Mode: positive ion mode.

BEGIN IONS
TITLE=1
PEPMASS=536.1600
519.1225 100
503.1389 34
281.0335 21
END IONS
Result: Reads as siloxane background ion. This scan alone may not settle the call. Eluted at 5298 s.

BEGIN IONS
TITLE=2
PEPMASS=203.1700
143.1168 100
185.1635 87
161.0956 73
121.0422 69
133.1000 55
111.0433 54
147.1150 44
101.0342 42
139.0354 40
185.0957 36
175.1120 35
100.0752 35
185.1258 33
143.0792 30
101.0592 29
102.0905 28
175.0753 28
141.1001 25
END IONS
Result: Unassigned. Eluted at 5321 s.

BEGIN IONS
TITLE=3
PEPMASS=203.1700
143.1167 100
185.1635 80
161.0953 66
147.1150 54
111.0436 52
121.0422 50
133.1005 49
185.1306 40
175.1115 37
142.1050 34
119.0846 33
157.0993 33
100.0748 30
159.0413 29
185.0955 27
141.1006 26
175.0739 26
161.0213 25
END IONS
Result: No annotation. Eluted at 5255 s.

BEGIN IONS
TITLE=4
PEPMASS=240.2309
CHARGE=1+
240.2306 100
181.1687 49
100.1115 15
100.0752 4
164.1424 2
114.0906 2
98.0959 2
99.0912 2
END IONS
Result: Best ion formula, uncertain: C15H30NO+. Eluted at 5135 s.

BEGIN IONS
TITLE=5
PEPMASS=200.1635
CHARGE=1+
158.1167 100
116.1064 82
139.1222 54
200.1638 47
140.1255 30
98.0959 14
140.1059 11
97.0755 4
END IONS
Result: C11H22NO2+; most likely C11H21NO2 as [M+H]+. No structure assigned. Eluted at 5295 s.
Fragment ions: 98.0959 C6H12N+ (C5H10O2 lost) | 116.1064 C6H14NO+ (C5H8O lost) | 140.1059 C8H14NO+ (C3H8O lost) | 158.1167 C8H16NO2+ (C3H6 lost) | 200.1638 precursor

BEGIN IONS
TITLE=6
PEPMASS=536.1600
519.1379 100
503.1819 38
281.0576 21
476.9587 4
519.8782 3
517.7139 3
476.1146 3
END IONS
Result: Reads as siloxane background ion. This scan alone may not settle the call. Eluted at 5167 s.

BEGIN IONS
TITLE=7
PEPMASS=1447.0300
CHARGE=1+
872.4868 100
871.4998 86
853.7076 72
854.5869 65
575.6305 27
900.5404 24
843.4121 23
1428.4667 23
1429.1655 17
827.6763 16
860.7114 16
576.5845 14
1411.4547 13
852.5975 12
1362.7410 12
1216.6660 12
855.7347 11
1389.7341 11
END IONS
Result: Best ion formula, uncertain: C79H150NO17P2+. Much of the strong signal is not assigned to this ion. Eluted at 5242 s.

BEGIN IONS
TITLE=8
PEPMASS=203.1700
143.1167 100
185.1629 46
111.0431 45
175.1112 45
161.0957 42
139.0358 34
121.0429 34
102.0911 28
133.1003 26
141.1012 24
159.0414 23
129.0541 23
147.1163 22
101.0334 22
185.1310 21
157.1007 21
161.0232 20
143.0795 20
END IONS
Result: Unknown. Eluted at 5188 s.

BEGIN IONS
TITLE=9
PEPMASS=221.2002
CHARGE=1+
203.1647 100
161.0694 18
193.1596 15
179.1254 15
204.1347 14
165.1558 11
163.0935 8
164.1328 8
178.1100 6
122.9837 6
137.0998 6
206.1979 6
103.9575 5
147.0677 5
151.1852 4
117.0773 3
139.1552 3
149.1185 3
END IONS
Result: Best ion formula, uncertain: C14H25N2+. Eluted at 5203 s.
Fragment ions: 203.1647 C14H21N+•

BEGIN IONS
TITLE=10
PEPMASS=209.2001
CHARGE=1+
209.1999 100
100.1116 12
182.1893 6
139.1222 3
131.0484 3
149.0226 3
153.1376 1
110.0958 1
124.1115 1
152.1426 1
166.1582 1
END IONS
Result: C13H25N2+; most likely C13H24N2 as [M+H]+. No structure assigned. Eluted at 5197 s.
Fragment ions: 100.1116 C6H14N+ (C7H11N lost) | 110.0958 C7H12N+ (C6H13N lost) | 124.1115 C8H14N+ (C5H11N lost) | 139.1222 C8H15N2+ (C5H10 lost) | 152.1426 C10H18N+ (C3H7N lost) | 153.1376 C9H17N2+ (C4H8 lost) | 166.1582 C11H20N+ (C2H5N lost) | 182.1893 C12H24N+ (HCN lost) | 209.1999 precursor

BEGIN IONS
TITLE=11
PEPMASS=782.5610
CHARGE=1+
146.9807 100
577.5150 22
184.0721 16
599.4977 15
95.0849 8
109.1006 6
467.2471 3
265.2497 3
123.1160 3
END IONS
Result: Probably PC 34:1, C42H82NO8P, as [M+Na]+. Eluted at 5357 s.
Fragment ions: 95.0849 C7H11+ | 109.1006 C8H13+ | 146.9807 C2H5NaO4P+

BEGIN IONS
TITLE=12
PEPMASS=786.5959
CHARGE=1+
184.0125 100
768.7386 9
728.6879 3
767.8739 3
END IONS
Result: Best ion formula, uncertain: C44H85NO8P+. This scan alone may not settle the call. Eluted at 5280 s.

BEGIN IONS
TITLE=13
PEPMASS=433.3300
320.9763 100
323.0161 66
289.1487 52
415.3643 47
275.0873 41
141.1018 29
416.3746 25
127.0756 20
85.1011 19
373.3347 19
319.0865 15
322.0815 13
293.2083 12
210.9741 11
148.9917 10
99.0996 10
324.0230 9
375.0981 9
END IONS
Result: Best ion formula, uncertain: C27H45O4+. This scan alone may not settle the call. Much of the strong signal is not assigned to this ion. Eluted at 5241 s.

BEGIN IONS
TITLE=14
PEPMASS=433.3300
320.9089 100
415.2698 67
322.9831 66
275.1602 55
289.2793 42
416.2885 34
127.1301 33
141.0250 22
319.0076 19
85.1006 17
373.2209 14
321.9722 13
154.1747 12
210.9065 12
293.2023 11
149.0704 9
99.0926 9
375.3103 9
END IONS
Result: Best ion formula, uncertain: C27H45O4+. This scan alone may not settle the call. Much of the strong signal is not assigned to this ion. Eluted at 5175 s.

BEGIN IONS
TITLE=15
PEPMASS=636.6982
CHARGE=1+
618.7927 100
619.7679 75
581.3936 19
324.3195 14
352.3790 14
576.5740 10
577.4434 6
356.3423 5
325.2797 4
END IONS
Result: Best ion formula, uncertain: C43H90NO+. This scan alone may not settle the call. Eluted at 5141 s.

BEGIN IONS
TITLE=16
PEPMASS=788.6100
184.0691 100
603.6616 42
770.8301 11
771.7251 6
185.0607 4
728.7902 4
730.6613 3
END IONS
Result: Best ion formula, uncertain: C44H87NO8P+. Eluted at 5238 s.

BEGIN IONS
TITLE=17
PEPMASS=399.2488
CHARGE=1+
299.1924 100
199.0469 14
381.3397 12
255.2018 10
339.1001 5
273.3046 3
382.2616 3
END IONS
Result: Ion formula C18H40O7P+; adduct and structure open. This scan alone may not settle the call. Much of the strong signal is not assigned to this ion. Eluted at 5159 s.

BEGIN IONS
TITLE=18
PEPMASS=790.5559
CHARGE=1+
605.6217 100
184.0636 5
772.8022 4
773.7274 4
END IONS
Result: Ion formula C42H81NO10P+; adduct and structure open. Class: Glycerophospholipids. This scan alone may not settle the call. Eluted at 5185 s.
Fragment ions: 605.6217 C41H81O2+ (CNO8P lost)

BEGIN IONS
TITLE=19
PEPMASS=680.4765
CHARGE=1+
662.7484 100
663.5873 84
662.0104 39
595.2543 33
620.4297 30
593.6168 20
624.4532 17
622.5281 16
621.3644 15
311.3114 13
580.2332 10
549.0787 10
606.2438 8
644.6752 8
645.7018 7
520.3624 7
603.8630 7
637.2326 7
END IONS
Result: Best ion formula, uncertain: C42H67NO4P+. Another ion of the same compound would help confirm this. Much of the strong signal is not assigned to this ion. Eluted at 5192 s.

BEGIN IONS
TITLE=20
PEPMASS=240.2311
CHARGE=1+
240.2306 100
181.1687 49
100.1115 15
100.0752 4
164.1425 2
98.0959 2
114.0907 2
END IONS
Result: Best ion formula, uncertain: C15H30NO+. Eluted at 5201 s.

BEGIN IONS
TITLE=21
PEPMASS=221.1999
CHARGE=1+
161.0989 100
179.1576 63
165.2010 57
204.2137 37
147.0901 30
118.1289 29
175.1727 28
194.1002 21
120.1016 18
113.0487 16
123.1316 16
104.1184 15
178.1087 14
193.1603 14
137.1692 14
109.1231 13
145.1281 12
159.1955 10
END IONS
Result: No confident match or formula. Eluted at 5269 s.

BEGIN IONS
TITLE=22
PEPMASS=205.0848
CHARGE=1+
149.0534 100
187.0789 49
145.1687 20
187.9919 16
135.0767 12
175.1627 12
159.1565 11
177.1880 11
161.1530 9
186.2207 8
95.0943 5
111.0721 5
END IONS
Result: No confident match or formula. Eluted at 5144 s.

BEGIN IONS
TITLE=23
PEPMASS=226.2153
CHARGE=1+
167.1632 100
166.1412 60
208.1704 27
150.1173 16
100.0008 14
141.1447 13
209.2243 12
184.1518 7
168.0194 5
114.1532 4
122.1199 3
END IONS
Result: Best ion formula, uncertain: C14H28NO+. This scan alone may not settle the call. Much of the strong signal is not assigned to this ion. Eluted at 5261 s.

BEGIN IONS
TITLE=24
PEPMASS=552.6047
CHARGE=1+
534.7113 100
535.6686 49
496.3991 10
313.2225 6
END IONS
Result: Best ion formula, uncertain: C37H78NO+. Eluted at 5179 s.

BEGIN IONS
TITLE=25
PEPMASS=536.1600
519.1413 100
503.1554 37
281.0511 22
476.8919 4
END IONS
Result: Reads as siloxane background ion. This scan alone may not settle the call. Eluted at 5232 s.

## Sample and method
Organism: Homo sapiens
Mass spectrometer: LTQ Orbitrap Velos
Treatment: icMERS-CoV infection
Material: primary human airway epithelial cells
Extract: MPLEx chloroform/methanol, lipid phase
Method: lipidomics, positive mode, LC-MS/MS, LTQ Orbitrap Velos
Time: 48 h
Title: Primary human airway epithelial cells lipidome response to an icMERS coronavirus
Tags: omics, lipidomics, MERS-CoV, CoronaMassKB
